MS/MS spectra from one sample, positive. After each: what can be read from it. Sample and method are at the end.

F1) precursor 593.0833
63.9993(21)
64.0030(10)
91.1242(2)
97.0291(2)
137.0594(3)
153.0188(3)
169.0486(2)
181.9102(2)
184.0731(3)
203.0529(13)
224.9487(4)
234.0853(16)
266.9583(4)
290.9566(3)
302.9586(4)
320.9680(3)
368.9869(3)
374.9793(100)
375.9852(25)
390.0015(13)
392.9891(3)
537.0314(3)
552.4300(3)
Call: Likely inorganic or metal-containing ion. Confidence 0.80. It comes off at 1.9 min.

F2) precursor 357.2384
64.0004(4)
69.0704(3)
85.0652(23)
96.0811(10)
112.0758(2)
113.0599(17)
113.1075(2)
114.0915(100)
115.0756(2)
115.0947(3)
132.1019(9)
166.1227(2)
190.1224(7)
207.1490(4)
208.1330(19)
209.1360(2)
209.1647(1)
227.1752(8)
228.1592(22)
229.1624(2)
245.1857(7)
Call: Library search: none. No confident formula. Small ions: 132.1019 C6H14NO2+, 114.0915 C6H12NO+, 113.0599 C6H9O2+, 96.0811 C6H10N+, 85.0652 C5H9O+. It comes off at 2.0 min.

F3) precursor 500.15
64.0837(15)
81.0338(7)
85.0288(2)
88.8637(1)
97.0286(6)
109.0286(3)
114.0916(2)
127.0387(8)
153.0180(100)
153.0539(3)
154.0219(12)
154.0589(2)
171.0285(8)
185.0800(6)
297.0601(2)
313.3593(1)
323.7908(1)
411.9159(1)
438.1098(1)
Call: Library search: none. No confident formula. Small ions: 97.0286 C5H5O2+, 81.0338 C5H5O+. It comes off at 2.0 min.

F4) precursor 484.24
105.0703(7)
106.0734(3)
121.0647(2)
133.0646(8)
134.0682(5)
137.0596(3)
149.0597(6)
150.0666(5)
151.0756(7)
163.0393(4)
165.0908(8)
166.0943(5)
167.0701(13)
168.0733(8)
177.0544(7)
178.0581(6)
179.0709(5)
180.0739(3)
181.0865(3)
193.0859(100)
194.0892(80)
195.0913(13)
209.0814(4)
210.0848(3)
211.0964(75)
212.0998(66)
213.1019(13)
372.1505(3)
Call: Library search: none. No confident formula. Small ions: 105.0703 C8H9+. It comes off at 2.0 min.

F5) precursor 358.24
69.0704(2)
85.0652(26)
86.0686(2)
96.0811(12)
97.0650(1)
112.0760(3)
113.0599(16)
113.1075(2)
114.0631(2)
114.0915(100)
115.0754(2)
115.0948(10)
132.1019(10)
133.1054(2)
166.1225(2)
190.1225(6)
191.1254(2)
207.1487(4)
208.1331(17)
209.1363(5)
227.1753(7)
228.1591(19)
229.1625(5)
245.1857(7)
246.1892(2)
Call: Ion formula probably C18H33N2O5+. What was isolated is the M+1 isotope of that ion. Confidence 0.52. It comes off at 2.0 min.

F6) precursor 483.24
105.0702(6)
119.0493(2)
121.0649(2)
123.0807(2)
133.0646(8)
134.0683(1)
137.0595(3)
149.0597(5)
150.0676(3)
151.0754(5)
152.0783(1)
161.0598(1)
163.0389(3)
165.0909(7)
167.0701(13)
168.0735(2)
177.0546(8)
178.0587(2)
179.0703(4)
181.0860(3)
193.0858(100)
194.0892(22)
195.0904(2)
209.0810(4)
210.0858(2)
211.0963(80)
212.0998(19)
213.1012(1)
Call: Ion formula probably C24H36NO9+. What was isolated is the M+1 isotope of that ion. Confidence 0.57. It comes off at 2.0 min.

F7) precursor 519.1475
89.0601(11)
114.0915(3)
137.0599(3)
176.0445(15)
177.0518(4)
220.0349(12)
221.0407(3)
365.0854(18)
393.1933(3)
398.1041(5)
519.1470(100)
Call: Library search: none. No confident formula. Small ions: 114.0915 C6H12NO+, 89.0601 C4H9O2+. It comes off at 2.0 min.

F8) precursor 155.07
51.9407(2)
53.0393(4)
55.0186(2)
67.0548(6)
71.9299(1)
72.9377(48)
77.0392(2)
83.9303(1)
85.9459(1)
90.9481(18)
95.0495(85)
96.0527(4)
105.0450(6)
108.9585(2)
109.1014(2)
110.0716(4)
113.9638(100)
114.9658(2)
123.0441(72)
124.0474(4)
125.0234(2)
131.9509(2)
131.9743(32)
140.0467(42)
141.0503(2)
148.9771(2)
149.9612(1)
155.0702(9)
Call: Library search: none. No confident formula. Small ions: 123.0441 C7H7O2+, 95.0495 C6H7O+, 67.0548 C5H7+. It comes off at 2.0 min.

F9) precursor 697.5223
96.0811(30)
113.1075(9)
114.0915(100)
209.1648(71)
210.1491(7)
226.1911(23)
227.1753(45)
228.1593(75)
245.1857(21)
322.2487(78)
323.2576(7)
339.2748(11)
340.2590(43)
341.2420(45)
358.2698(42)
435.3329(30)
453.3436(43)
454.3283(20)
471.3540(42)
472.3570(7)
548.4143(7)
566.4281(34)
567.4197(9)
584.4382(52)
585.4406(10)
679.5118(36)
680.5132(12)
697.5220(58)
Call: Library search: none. No confident formula. Small ions: 114.0915 C6H12NO+, 113.1075 C6H13N2+, 96.0811 C6H10N+. It comes off at 2.0 min.

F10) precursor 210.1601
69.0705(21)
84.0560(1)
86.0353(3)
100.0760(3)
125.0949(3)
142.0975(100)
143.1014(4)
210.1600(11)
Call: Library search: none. No confident formula. Small ions: 142.0975 C6H12N3O+, 69.0705 C5H9+. It comes off at 2.0 min.

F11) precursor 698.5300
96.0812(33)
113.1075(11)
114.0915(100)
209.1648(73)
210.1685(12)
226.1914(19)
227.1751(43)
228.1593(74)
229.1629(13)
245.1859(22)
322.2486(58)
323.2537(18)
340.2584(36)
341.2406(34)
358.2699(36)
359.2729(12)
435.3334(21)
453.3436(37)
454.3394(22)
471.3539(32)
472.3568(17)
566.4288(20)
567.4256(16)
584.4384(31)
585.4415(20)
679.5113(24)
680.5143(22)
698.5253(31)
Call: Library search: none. No confident formula. Small ions: 114.0915 C6H12NO+, 113.1075 C6H13N2+, 96.0812 C6H10N+. It comes off at 2.0 min.

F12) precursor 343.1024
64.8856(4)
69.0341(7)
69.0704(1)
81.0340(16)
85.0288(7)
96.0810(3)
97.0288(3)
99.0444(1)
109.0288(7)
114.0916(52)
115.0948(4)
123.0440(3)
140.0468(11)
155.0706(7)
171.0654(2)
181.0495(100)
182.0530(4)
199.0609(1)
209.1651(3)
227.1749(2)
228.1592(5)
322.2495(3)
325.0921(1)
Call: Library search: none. No confident formula. Small ions: 155.0706 C8H11O3+, 114.0916 C6H12NO+, 109.0288 C6H5O2+, 85.0288 C4H5O2+, 81.0340 C5H5O+, 69.0341 C4H5O+. It comes off at 2.1 min.

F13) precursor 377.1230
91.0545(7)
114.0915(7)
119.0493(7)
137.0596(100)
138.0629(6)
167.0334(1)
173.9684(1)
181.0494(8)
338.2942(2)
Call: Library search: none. No confident formula. Small ions: 114.0915 C6H12NO+, 91.0545 C7H7+. It comes off at 2.1 min.

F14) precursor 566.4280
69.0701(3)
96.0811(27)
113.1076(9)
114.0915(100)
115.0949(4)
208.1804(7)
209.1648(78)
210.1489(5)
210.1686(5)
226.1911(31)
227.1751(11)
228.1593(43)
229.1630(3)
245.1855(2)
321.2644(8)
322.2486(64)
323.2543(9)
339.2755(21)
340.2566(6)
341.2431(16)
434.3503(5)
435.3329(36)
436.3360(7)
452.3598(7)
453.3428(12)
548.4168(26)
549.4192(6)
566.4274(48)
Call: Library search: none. No confident formula. Small ions: 114.0915 C6H12NO+, 113.1076 C6H13N2+, 96.0811 C6H10N+. It comes off at 2.1 min.

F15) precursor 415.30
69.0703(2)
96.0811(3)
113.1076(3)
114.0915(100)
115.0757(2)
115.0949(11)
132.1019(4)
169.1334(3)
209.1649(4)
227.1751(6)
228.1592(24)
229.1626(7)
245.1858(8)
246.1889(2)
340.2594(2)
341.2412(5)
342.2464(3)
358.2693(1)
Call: Ion formula probably C21H40N3O5+. What was isolated is the M+1 isotope of that ion. Confidence 0.74. It comes off at 2.1 min.

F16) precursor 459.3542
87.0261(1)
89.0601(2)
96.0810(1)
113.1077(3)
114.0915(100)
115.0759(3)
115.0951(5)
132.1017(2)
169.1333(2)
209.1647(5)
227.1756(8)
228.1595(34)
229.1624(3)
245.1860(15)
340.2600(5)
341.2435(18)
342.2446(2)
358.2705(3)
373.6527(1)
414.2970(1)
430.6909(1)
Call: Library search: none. No confident formula. Small ions: 114.0915 C6H12NO+. It comes off at 2.1 min.

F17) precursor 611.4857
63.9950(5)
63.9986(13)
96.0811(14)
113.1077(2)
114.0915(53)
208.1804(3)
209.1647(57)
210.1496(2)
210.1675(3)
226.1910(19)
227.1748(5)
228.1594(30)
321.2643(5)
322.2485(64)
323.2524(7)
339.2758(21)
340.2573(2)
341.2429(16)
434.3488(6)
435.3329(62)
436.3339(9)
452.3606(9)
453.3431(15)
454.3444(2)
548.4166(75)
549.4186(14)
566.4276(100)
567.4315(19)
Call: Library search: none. No confident formula. Small ions: 114.0915 C6H12NO+, 96.0811 C6H10N+. It comes off at 2.1 min.

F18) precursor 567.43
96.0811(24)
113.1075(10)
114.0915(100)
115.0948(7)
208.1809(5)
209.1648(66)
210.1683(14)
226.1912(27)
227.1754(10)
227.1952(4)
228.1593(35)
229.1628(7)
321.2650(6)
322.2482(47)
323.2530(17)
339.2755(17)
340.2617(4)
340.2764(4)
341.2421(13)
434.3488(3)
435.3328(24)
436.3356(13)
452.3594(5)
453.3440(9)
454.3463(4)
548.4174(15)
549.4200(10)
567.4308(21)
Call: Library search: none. No confident formula. Small ions: 114.0915 C6H12NO+, 113.1075 C6H13N2+, 96.0811 C6H10N+. It comes off at 2.1 min.

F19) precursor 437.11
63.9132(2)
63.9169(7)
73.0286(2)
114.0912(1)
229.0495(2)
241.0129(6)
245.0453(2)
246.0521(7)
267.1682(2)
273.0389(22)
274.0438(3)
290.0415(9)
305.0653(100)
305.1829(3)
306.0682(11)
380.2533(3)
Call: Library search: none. No confident formula. It comes off at 2.1 min.

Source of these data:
Organism: Euphorbiaceae
Mass spectrometer: Q-Exactive Plus
Preparation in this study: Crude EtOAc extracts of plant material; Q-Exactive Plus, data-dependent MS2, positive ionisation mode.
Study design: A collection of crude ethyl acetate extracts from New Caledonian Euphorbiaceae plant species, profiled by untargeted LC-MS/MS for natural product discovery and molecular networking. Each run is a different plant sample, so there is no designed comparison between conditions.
Method: Q-Exactive Plus, ddMS2, positive mode
Setting: New Caledonia
Extract: ethyl acetate
Material: plant crude extract
Project: New Caledonian Euphorbiaceae part1
MassIVE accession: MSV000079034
